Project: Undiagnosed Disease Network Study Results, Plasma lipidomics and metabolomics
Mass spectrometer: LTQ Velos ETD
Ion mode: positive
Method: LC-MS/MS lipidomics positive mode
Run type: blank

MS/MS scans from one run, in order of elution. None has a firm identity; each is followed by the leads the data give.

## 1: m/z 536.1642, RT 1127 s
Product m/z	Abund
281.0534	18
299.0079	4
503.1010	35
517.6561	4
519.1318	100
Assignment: Reads as siloxane background ion. A better scan would help confirm this.

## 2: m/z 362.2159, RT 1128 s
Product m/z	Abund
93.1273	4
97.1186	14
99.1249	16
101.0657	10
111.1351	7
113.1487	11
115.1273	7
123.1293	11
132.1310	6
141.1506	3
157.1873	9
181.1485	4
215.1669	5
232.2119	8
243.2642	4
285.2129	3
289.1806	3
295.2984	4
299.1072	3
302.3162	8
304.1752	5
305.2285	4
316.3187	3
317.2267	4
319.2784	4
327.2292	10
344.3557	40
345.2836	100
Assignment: The ion is C17H32NO7+. A better scan would help confirm this.

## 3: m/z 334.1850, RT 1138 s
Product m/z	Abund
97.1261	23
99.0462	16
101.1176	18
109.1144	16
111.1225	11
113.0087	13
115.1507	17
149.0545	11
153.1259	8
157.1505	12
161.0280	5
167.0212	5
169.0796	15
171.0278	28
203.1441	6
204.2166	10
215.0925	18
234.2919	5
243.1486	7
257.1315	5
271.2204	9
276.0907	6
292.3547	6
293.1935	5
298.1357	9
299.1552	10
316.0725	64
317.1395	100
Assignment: Best ion formula, uncertain: C15H28NO7+. A better scan would help confirm this.

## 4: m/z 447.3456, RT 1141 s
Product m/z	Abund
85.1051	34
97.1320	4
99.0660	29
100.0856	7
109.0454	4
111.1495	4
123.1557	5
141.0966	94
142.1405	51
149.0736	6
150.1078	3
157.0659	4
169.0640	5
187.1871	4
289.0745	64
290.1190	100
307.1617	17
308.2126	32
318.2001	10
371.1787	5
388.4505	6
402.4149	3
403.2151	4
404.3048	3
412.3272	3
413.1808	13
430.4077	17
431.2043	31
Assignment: Best ion formula, uncertain: C28H47O4+. A better scan would help confirm this. Some main peaks are unassigned, so the spectrum may be mixed.

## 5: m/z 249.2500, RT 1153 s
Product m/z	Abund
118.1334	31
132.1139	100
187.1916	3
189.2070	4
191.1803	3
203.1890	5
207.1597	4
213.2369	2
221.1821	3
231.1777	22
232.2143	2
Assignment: No confident formula. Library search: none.

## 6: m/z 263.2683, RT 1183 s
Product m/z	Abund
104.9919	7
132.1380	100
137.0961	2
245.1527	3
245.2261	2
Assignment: Best ion formula, uncertain: C14H35N2O2+.
Peak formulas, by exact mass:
  132.1380 C7H18NO+

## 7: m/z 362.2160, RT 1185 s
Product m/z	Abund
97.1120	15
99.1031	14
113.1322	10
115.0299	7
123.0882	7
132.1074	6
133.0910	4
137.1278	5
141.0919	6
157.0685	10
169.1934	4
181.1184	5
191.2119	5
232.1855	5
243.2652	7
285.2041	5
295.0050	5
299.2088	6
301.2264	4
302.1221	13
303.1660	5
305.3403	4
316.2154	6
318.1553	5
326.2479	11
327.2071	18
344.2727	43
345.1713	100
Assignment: The ion is C17H32NO7+. A better scan would help confirm this.

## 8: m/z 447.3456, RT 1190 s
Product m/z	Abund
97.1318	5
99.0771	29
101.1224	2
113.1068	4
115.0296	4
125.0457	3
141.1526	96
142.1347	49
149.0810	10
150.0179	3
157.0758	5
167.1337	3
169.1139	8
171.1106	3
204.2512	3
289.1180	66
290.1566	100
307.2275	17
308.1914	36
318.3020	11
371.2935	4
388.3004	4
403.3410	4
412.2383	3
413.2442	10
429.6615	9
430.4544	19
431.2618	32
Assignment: Best ion formula, uncertain: C28H47O4+. A better scan would help confirm this. Some main peaks are unassigned, so the spectrum may be mixed.

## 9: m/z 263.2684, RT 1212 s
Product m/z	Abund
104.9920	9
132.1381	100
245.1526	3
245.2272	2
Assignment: Best ion formula, uncertain: C14H35N2O2+.
Peak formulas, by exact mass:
  132.1381 C7H18NO+

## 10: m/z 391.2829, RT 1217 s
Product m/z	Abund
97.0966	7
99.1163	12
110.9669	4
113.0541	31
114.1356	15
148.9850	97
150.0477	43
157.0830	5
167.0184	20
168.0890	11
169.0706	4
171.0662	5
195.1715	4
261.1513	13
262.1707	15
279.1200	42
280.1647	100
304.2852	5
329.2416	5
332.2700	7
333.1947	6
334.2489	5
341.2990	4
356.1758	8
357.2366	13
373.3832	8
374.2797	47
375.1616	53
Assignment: The ion is C24H39O4+. A better scan would help confirm this.

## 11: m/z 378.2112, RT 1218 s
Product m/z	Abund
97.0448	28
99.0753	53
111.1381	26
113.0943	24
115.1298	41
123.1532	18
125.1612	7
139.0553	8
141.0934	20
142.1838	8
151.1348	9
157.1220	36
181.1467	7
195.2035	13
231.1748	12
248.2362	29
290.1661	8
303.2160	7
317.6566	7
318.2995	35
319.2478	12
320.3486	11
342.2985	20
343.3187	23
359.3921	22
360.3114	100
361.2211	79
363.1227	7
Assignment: Best ion formula, uncertain: C17H32NO8+. A better scan would help confirm this.

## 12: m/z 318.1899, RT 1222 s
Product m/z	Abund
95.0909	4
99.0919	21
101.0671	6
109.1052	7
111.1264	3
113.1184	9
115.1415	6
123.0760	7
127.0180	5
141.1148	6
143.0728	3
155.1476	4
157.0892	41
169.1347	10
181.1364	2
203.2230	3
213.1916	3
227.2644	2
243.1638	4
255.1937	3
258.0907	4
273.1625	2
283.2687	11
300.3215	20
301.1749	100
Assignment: The ion is C15H28NO6+. A better scan would help confirm this. Some main peaks are unassigned, so the spectrum may be mixed.

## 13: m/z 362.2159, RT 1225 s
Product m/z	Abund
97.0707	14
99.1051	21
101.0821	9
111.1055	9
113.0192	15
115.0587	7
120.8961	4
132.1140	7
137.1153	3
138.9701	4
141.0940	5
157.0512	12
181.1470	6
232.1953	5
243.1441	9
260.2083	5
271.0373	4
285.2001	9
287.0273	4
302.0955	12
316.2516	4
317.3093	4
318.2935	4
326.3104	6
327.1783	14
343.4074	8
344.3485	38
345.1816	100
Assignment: The ion is C17H32NO7+. A better scan would help confirm this.

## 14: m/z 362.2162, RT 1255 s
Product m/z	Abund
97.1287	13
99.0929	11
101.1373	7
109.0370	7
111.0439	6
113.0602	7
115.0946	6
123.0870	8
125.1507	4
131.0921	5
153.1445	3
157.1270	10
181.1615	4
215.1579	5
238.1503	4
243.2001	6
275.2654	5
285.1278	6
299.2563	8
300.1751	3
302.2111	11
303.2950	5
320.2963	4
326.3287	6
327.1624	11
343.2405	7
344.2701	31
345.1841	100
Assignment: The ion is C17H32NO7+. A better scan would help confirm this.

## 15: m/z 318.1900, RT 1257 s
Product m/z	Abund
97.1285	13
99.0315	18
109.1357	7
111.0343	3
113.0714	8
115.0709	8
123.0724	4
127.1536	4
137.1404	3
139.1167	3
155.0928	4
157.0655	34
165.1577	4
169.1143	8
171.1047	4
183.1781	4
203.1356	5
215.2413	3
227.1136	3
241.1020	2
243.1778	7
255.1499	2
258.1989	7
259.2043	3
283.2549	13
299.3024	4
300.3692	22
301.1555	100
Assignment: The ion is C15H28NO6+. A better scan would help confirm this. Some main peaks are unassigned, so the spectrum may be mixed.

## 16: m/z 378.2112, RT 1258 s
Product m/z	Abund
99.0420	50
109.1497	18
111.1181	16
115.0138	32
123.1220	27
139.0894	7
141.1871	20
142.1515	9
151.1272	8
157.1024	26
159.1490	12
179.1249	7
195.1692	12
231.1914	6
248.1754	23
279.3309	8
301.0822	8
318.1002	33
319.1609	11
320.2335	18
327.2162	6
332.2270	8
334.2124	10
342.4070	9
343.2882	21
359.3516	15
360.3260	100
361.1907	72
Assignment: Best ion formula, uncertain: C17H32NO8+. A better scan would help confirm this.

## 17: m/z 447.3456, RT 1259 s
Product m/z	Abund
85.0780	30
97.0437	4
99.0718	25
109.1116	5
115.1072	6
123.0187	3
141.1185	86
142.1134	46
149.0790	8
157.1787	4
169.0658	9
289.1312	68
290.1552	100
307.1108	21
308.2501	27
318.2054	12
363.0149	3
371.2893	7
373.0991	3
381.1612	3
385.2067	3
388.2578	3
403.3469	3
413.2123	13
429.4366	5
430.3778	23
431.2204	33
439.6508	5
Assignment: Best ion formula, uncertain: C28H47O4+. A better scan would help confirm this. Some main peaks are unassigned, so the spectrum may be mixed.

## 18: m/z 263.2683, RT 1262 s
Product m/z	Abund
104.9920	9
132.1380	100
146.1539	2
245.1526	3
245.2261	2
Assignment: Best ion formula, uncertain: C14H35N2O2+.
Peak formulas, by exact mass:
  132.1380 C7H18NO+

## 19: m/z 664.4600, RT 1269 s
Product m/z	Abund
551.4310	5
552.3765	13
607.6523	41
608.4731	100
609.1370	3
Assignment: Best ion formula, uncertain: C42H64O4P+. The selected precursor is its M+1 isotope peak.
